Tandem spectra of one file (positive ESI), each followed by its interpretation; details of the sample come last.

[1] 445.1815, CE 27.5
53.0393,4; 55.0188,18 <C3H3O+>; 57.0344,33 <C3H5O+>; 59.0501,4; 61.0292,14 <C2H5O2+>; 61.9217,3; 69.0343,43 <C4H5O+>; 71.0135,5 <C3H3O2+>; 73.0291,51 <C3H5O2+>; 81.0340,4 <C5H5O+>; 85.0291,100 <C4H5O2+>; 87.0445,7 <C4H7O2+>; 90.1109,3; 91.0397,8 <C3H7O3+>; 97.0289,57 <C5H5O2+>; 99.0445,7 <C5H7O2+>; 107.0495,5 <C7H7O+>; 109.0289,9 <C6H5O2+>; 115.0392,28 <C5H7O3+>; 127.0392,31 <C6H7O3+>; 130.0648,4; 133.0494,43 <C5H9O4+>; 145.0496,59 <C6H9O4+>; 150.0763,8 <C5H12NO4+>; 158.0599,20 <C10H8NO+>; 163.0602,30 <C6H11O5+>; 266.1023,35 <C13H16NO5+ loss of C6H13NO5>
-> [M+NH4]+ of C19H25NO10; a weak lead is Vicianin, N#CC(OC1OC(COC2OCC(O)C(O)C2O)C(O)C(O)C1O)c1ccccc1 or something close to it. Estimated probability 0.51.
Ranked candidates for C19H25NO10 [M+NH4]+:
  Vicianin, N#CC(OC1OC(COC2OCC(O)C(O)C2O)C(O)C(O)C1O)c1ccccc1 38%
  N#CCc1ccc(OC2OC(COC3OCC(O)C(O)C3O)C(O)C(O)C2O)cc1 (in silico) 4%
  none of these 58%

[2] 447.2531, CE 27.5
55.0552,10 <C4H7+>; 67.0551,14 <C5H7+>; 79.0549,10 <C6H7+>; 83.0498,15 <C5H7O+>; 91.0547,14 <C7H7+>; 93.0705,25 <C7H9+>; 95.0860,19 <C7H11+>; 105.0339,26 <C7H5O+>; 105.0703,16 <C8H9+>; 107.0860,12 <C8H11+>; 119.0858,20 <C9H11+>; 131.0856,9 <C10H11+>; 133.1013,16 <C10H13+>; 145.1012,11 <C11H13+>; 157.1013,15 <C12H13+>; 161.0964,12 <C11H13O+>; 187.0754,20 <C12H11O2+>; 207.1167,13 <C16H15+>; 227.1066,23 <C15H15O2+>; 241.1226,11 <C16H17O2+>; 253.1224,35 <C17H17O2+ loss of C12H18O2>; 291.1376,10 <C20H19O2+ loss of C9H16O2>; 307.1693,13 <C21H23O2+ loss of C8H12O2>; 333.1847,23 <C23H25O2+ loss of C6H10O2>; 401.2480,12 <C28H33O2+ loss of CH2O2>; 411.2316,12 <C29H31O2+ loss of 2 H2O>; 429.2417,34; 447.2524,100 <precursor>
-> Tentative composition C29H35O4+. Estimated probability 0.89.

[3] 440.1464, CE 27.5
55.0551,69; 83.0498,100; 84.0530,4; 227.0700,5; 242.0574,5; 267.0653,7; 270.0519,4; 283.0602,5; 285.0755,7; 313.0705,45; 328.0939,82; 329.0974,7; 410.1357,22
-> Neutral losses: CH2O to 410.1357. Low-mass fragments fit 83.0498 C5H7O+.

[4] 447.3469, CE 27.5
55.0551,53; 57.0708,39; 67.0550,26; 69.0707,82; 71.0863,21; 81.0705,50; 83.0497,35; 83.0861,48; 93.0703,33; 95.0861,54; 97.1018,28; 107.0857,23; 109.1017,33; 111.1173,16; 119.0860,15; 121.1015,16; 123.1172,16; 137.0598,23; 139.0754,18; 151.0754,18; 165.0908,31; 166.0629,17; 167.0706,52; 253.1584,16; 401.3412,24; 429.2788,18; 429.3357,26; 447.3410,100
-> Neutral losses: CH2O2 to 401.3412. Low-mass fragments fit 167.0706 C9H11O3+, 123.1172 C9H15+, 121.1015 C9H13+, 119.0860 C9H11+, 111.1173 C8H15+, 109.1017 C8H13+, 107.0857 C8H11+, 97.1018 C7H13+, 95.0861 C7H11+, 93.0703 C7H9+, 83.0861 C6H11+, 83.0497 C5H7O+.

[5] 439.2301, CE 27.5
55.0551,1 <C4H7+>; 57.0344,1 <C3H5O+>; 61.0294,1 <C2H5O2+>; 67.0552,1 <C5H7+>; 69.0344,2 <C4H5O+>; 69.0707,5 <C5H9+>; 71.0136,1 <C3H3O2+>; 73.0292,2 <C3H5O2+>; 81.0707,1 <C6H9+>; 85.0291,3 <C4H5O2+>; 97.0291,2 <C5H5O2+>; 111.0813,1 <C7H11O+>; 111.1174,2 <C8H15+>; 115.0393,1 <C5H7O3+>; 127.0397,1 <C6H7O3+>; 129.1279,3 <C8H17O+>; 133.0498,1 <C5H9O4+>; 133.1015,1 <C10H13+>; 141.1272,1 <C9H17O+>; 145.0501,1 <C6H9O4+>; 203.0533,1 <C6H12NaO6+>; 277.1435,1; 369.1912,1 <C19H29O7+ loss of C2H7NaO>; 439.2312,100 <precursor>
-> Tentative composition C21H36NaO8+. Estimated probability 0.51.

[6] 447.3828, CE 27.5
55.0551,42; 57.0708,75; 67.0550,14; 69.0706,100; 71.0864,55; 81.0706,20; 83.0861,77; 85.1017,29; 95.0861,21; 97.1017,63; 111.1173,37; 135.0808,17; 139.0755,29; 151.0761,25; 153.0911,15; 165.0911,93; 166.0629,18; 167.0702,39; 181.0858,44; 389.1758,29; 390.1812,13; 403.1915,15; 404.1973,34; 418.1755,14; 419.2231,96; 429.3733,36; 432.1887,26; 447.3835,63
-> Neutral losses: H2O to 429.3733. Low-mass fragments fit 151.0761 C9H11O2+, 135.0808 C9H11O+, 111.1173 C8H15+, 97.1017 C7H13+, 95.0861 C7H11+, 85.1017 C6H13+, 83.0861 C6H11+.

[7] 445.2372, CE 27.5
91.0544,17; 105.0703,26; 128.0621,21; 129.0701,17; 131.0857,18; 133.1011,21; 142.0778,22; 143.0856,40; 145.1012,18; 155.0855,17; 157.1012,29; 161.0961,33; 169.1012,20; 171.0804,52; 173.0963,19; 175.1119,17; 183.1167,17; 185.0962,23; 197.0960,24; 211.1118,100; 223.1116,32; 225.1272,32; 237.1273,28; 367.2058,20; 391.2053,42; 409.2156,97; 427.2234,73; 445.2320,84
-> Neutral losses: 2 H2O to 409.2156, 3 H2O to 391.2053. Low-mass fragments fit 169.1012 C13H13+, 157.1012 C12H13+, 155.0855 C12H11+, 145.1012 C11H13+, 143.0856 C11H11+, 133.1011 C10H13+, 131.0857 C10H11+, 129.0701 C10H9+, 105.0703 C8H9+, 91.0544 C7H7+.

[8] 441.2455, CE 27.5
55.0187,1 <C3H3O+>; 69.0343,2 <C4H5O+>; 69.0707,2 <C5H9+>; 79.0550,1 <C6H7+>; 81.0706,3 <C6H9+>; 85.0289,2 <C4H5O2+>; 91.0548,2 <C7H7+>; 93.0703,2 <C7H9+>; 95.0865,1 <C7H11+>; 97.0288,1 <C5H5O2+>; 105.0706,2 <C8H9+>; 109.0653,2 <C7H9O+>; 129.0549,1 <C6H9O3+>; 131.0856,2 <C10H11+>; 143.0856,1 <C11H11+>; 161.0962,1 <C11H13O+>; 165.0912,3 <C10H13O2+>; 201.0367,8 <C6H10NaO6+>; 203.0526,9 <C6H12NaO6+>; 261.1830,3 <C15H26NaO2+ loss of C6H12O6>; 263.1981,10 <C15H28NaO2+ loss of C6H10O6>; 279.1577,1 <C14H24NaO4+ loss of C7H14O4>; 311.0536,2; 355.1730,1 <C16H28NaO7+ loss of C5H10O>; 389.1591,1; 397.1823,5; 423.2472,2; 441.2464,100 <precursor>
-> Tentative composition C21H38NaO8+. Likely class: Prenol lipids. Estimated probability 0.60.

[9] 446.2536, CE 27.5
53.0394,10 <C4H5+>; 55.0549,13 <C4H7+>; 67.0551,12 <C5H7+>; 79.0549,11 <C6H7+>; 81.0706,15 <C6H9+>; 91.0543,9 <C7H7+>; 93.0703,10 <C7H9+>; 95.0860,23 <C7H11+>; 105.0341,100 <C7H5O+>; 105.0701,19 <C8H9+>; 107.0858,12 <C8H11+>; 119.0859,10 <C9H11+>; 121.1012,12 <C9H13+>; 133.1019,18 <C10H13+>; 157.1012,10 <C12H13+>; 199.1123,8 <C14H15O+>; 252.9312,10; 271.0599,79; 272.9007,10; 300.1011,15; 361.2962,11; 375.1384,10; 401.1954,69 <C23H29O6+ loss of C2H7N>; 429.2751,9
-> Tentative composition C25H36NO6+. Estimated probability 0.64.
Ranked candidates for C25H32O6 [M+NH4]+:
  CC12CCC(OC=O)CC1CCC1C2CCC2(C)C(C34C=CC(=O)OC3O4)CC3OC312 12%
  none of these 88%

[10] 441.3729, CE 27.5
55.0551,14 <C4H7+>; 67.0550,30 <C5H7+>; 69.0707,100 <C5H9+>; 79.0550,14 <C6H7+>; 81.0706,72 <C6H9+>; 91.0546,16 <C7H7+>; 93.0704,38 <C7H9+>; 95.0860,54 <C7H11+>; 105.0702,25 <C8H9+>; 107.0859,63 <C8H11+>; 109.1016,90 <C8H13+>; 119.0857,27 <C9H11+>; 121.1015,47 <C9H13+>; 123.1171,67 <C9H15+>; 133.1013,63 <C10H13+>; 135.1169,69 <C10H15+>; 137.1323,12 <C10H17+>; 145.1010,9 <C11H13+>; 147.1167,24 <C11H15+>; 149.1328,20 <C11H17+>; 151.1118,48 <C10H15O+>; 159.1168,11 <C12H15+>; 161.1326,13 <C12H17+>; 175.1481,12 <C13H19+>; 187.1483,11 <C14H19+>; 201.1639,9 <C15H21+>; 257.2267,37 <C19H29+ loss of C11H20O2>; 441.3748,21 <precursor>
-> Likely formula C30H48O2 ([M+H]+, ion C30H49O2+). Likely class: Prenol lipids. Estimated probability 0.82.
Ranked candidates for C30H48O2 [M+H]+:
  allobetulone, CC1(C)CCC23CCC4(C)C(CCC5C6(C)CCC(=O)C(C)(C)C6CCC54C)C2C1OC3 8%
  Canophyllal, CC1C(=O)CCC2C1(C)CCC1C2(C)CCC2(C)C3CC(C)(C)CCC3(C=O)CCC12C 6%
  none of these 86%

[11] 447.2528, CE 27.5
67.0551,9 <C5H7+>; 79.0549,8 <C6H7+>; 91.0547,15 <C7H7+>; 93.0704,8 <C7H9+>; 105.0703,9 <C8H9+>; 107.0859,9 <C8H11+>; 119.0858,14 <C9H11+>; 129.0702,7 <C10H9+>; 131.0857,7 <C10H11+>; 143.0856,9 <C11H11+>; 147.0804,17 <C10H11O+>; 155.0854,10 <C12H11+>; 157.1015,9 <C12H13+>; 167.0856,7 <C13H11+>; 169.1012,14 <C13H13+>; 171.1168,12 <C13H15+>; 175.0756,11 <C11H11O2+>; 179.0854,9 <C14H11+>; 181.1012,10 <C14H13+>; 193.1015,10 <C15H13+>; 194.1089,7 <C15H14+•>; 195.1170,10 <C15H15+>; 209.1325,21 <C16H17+>; 211.1481,15 <C16H19+>; 223.1480,8 <C17H19+>; 411.2317,7 <C29H31O2+ loss of 2 H2O>; 429.2422,29 <C29H33O3+ loss of H2O>; 447.2529,100 <precursor>
-> Tentative composition C29H35O4+. Estimated probability 0.56.

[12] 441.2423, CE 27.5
83.0498,9 <C5H7O+>; 93.0704,6 <C7H9+>; 95.0860,6 <C7H11+>; 154.0775,5 <C12H10+•>; 155.0855,7 <C12H11+>; 169.1013,9 <C13H13+>; 179.0855,5 <C14H11+>; 193.1013,5 <C15H13+>; 197.0960,12 <C14H13O+>; 207.1167,7 <C16H15+>; 219.1165,5 <C17H15+>; 229.1010,5 <C18H13+>; 243.1167,6 <C19H15+ loss of C11H18O3>; 244.1245,6 <C19H16+•>; 245.1321,5 <C19H17+ loss of C11H16O3>; 257.1320,7 <C20H17+ loss of C10H16O3>; 258.1401,5 <C20H18+•>; 259.1482,7 <C20H19+ loss of C10H14O3>; 271.1481,5 <C21H19+ loss of C9H14O3>; 285.1635,6 <C22H21+ loss of C8H12O3>; 299.1796,5 <C23H23+ loss of C7H10O3>; 301.1587,6 <C22H21O+ loss of C8H12O2>; 327.1741,9 <C24H23O+ loss of C6H10O2>; 342.1979,5 <C25H26O+•>; 399.2320,8 <C28H31O2+ loss of C2H2O>; 413.2473,6 <C29H33O2+ loss of CO>; 423.2314,6 <C30H31O2+ loss of H2O>; 441.2421,100 <precursor>
-> Tentative composition C30H33O3+. Estimated probability 0.77.

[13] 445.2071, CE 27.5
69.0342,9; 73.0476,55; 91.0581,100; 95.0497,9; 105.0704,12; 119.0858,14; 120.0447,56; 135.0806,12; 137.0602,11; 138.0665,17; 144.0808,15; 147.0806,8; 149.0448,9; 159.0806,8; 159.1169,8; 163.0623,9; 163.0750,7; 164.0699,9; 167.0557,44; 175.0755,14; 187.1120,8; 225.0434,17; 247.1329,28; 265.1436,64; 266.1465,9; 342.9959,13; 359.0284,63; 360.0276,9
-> Likely formula C21H32O10 ([M+H]+, ion C21H33O10+). Some main peaks are unassigned, so the spectrum may be mixed.

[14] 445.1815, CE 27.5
55.0188,10 <C3H3O+>; 57.0344,21 <C3H5O+>; 61.0293,10 <C2H5O2+>; 69.0343,28 <C4H5O+>; 73.0292,49 <C3H5O2+>; 73.0476,49; 85.0290,67 <C4H5O2+>; 91.0580,100; 97.0288,34 <C5H5O2+>; 105.0703,44 <C8H9+>; 106.0736,22; 115.0392,29 <C5H7O3+>; 122.0967,26 <C8H12N+>; 123.1001,8; 127.0391,19 <C6H7O3+>; 133.0496,28 <C5H9O4+>; 145.0497,32 <C6H9O4+>; 149.0450,8 <C5H9O5+>; 150.0761,7 <C5H12NO4+>; 152.0708,9 <C8H10NO2+>; 163.0603,15 <C6H11O5+>; 167.0556,43 <C5H11O6+>; 176.0708,9 <C10H10NO2+>; 225.0429,21 <C13H7NO3+•>; 227.0230,6; 342.9975,13; 359.0284,70; 360.0280,8
-> Tentative composition C19H29N2O10+. Estimated probability 0.58.
Ranked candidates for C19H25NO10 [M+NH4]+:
  Vicianin, N#CC(OC1OC(COC2OCC(O)C(O)C2O)C(O)C(O)C1O)c1ccccc1 48%
  none of these 52%

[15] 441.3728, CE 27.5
55.0550,19 <C4H7+>; 67.0550,44 <C5H7+>; 69.0707,69 <C5H9+>; 79.0550,19 <C6H7+>; 81.0706,100 <C6H9+>; 83.0863,20 <C6H11+>; 91.0549,15 <C7H7+>; 93.0704,56 <C7H9+>; 95.0861,62 <C7H11+>; 105.0703,27 <C8H9+>; 107.0860,63 <C8H11+>; 109.1015,96 <C8H13+>; 119.0857,29 <C9H11+>; 121.1014,42 <C9H13+>; 123.1171,33 <C9H15+>; 133.1015,21 <C10H13+>; 135.1170,49 <C10H15+>; 137.0959,14 <C9H13O+>; 145.1012,17 <C11H13+>; 147.1170,25 <C11H15+>; 149.1323,19 <C11H17+>; 153.1275,39 <C10H17O+>; 159.1169,20 <C12H15+>; 165.1279,15 <C11H17O+>; 273.2220,19 <C19H29O+ loss of C11H20O>; 289.2521,17 <C20H33O+ loss of C10H16O>; 423.3648,17; 441.3792,21
-> Likely formula C30H48O2 ([M+H]+, ion C30H49O2+). Likely class: Prenol lipids. Estimated probability 0.81.
Ranked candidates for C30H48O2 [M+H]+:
  allobetulone, CC1(C)CCC23CCC4(C)C(CCC5C6(C)CCC(=O)C(C)(C)C6CCC54C)C2C1OC3 8%
  Canophyllal, CC1C(=O)CCC2C1(C)CCC1C2(C)CCC2(C)C3CC(C)(C)CCC3(C=O)CCC12C 6%
  none of these 86%

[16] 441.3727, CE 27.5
55.0551,4; 57.0706,5 <C4H9+>; 67.0551,11 <C5H7+>; 69.0344,5 <C4H5O+>; 69.0707,100 <C5H9+>; 79.0549,5 <C6H7+>; 81.0706,33 <C6H9+>; 83.0497,5 <C5H7O+>; 91.0548,5 <C7H7+>; 93.0704,13 <C7H9+>; 95.0860,19 <C7H11+>; 105.0703,8 <C8H9+>; 107.0859,27 <C8H11+>; 109.0654,4; 109.1016,23 <C8H13+>; 119.0858,8 <C9H11+>; 121.1014,26 <C9H13+>; 123.1171,34 <C9H15+>; 133.1015,16 <C10H13+>; 135.1169,15 <C10H15+>; 147.1165,5 <C11H15+>; 149.1325,24 <C11H17+>; 151.1118,59 <C10H15O+>; 159.1166,4; 175.1482,4 <C13H19+>; 257.2271,7 <C19H29+ loss of C11H20O2>; 423.3618,7 <C30H47O+ loss of H2O>; 441.3709,6 <precursor>
-> Likely formula C30H48O2 ([M+H]+, ion C30H49O2+). Likely class: Prenol lipids. Estimated probability 0.79.
Ranked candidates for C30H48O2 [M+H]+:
  allobetulone, CC1(C)CCC23CCC4(C)C(CCC5C6(C)CCC(=O)C(C)(C)C6CCC54C)C2C1OC3 8%
  Canophyllal, CC1C(=O)CCC2C1(C)CCC1C2(C)CCC2(C)C3CC(C)(C)CCC3(C=O)CCC12C 6%
  none of these 86%

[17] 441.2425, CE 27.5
83.0498,7 <C5H7O+>; 91.0547,4 <C7H7+>; 93.0705,5 <C7H9+>; 95.0861,5 <C7H11+>; 155.0855,7 <C12H11+>; 169.1013,8 <C13H13+>; 193.1012,4 <C15H13+>; 197.0962,10 <C14H13O+>; 207.1171,6 <C16H15+>; 219.1167,4 <C17H15+>; 229.1009,5 <C18H13+>; 231.1168,4 <C18H15+>; 243.1168,6 <C19H15+ loss of C11H18O3>; 244.1246,5 <C19H16+•>; 245.1322,5 <C19H17+ loss of C11H16O3>; 257.1322,7 <C20H17+ loss of C10H16O3>; 258.1403,5 <C20H18+•>; 259.1483,7 <C20H19+ loss of C10H14O3>; 271.1481,5 <C21H19+ loss of C9H14O3>; 285.1638,5 <C22H21+ loss of C8H12O3>; 299.1796,5 <C23H23+ loss of C7H10O3>; 301.1582,5 <C22H21O+ loss of C8H12O2>; 327.1743,7 <C24H23O+ loss of C6H10O2>; 342.1981,5 <C25H26O+•>; 399.2318,7 <C28H31O2+ loss of C2H2O>; 413.2480,6 <C29H33O2+ loss of CO>; 423.2318,6 <C30H31O2+ loss of H2O>; 441.2424,100 <precursor>
-> Tentative composition C30H33O3+. Estimated probability 0.77.

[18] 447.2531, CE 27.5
55.0551,20 <C4H7+>; 67.0550,35 <C5H7+>; 79.0549,27 <C6H7+>; 81.0705,24 <C6H9+>; 83.0498,21 <C5H7O+>; 91.0547,29 <C7H7+>; 93.0704,34 <C7H9+>; 95.0497,14 <C6H7O+>; 95.0860,30 <C7H11+>; 105.0702,24 <C8H9+>; 107.0859,20 <C8H11+>; 119.0858,21 <C9H11+>; 131.0856,15 <C10H11+>; 133.1012,14 <C10H13+>; 143.0857,16 <C11H11+>; 145.1010,15 <C11H13+>; 157.1012,18 <C12H13+>; 211.1118,37 <C15H15O+>; 227.1065,24 <C15H15O2+>; 237.1275,17 <C17H17O+>; 253.1222,28 <C17H17O2+ loss of C12H18O2>; 265.1579,16; 279.1735,18; 307.1692,19 <C21H23O2+ loss of C8H12O2>; 333.1848,21 <C23H25O2+ loss of C6H10O2>; 401.2491,14 <C28H33O2+ loss of CH2O2>; 429.2416,39; 447.2524,100 <precursor>
-> Tentative composition C29H35O4+. Estimated probability 0.63.

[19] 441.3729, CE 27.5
55.0551,15 <C4H7+>; 67.0550,31 <C5H7+>; 69.0707,100 <C5H9+>; 79.0551,18 <C6H7+>; 81.0705,70 <C6H9+>; 83.0862,11 <C6H11+>; 91.0548,14 <C7H7+>; 93.0704,44 <C7H9+>; 95.0860,61 <C7H11+>; 105.0703,31 <C8H9+>; 107.0860,61 <C8H11+>; 109.1015,88 <C8H13+>; 119.0859,32 <C9H11+>; 121.1013,49 <C9H13+>; 123.1171,61 <C9H15+>; 131.0857,10 <C10H11+>; 133.1012,53 <C10H13+>; 135.1170,50 <C10H15+>; 145.1011,15 <C11H13+>; 147.1165,20 <C11H15+>; 149.1326,21 <C11H17+>; 151.1119,49 <C10H15O+>; 159.1170,12 <C12H15+>; 161.1324,20 <C12H17+>; 187.1482,12 <C14H19+>; 257.2265,23 <C19H29+ loss of C11H20O2>; 423.3619,11 <C30H47O+ loss of H2O>; 441.3725,12 <precursor>
-> Likely formula C30H48O2 ([M+H]+, ion C30H49O2+). Likely class: Prenol lipids. Estimated probability 0.82.
Ranked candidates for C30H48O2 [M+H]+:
  allobetulone, CC1(C)CCC23CCC4(C)C(CCC5C6(C)CCC(=O)C(C)(C)C6CCC54C)C2C1OC3 8%
  Canophyllal, CC1C(=O)CCC2C1(C)CCC1C2(C)CCC2(C)C3CC(C)(C)CCC3(C=O)CCC12C 6%
  none of these 86%

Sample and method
Source given for the study: Schisandra chinensis
Acquired on: Q Exactive
Dataset: Reference metabolome of Schisandra chinensis, several tissues, redundant spectra removed
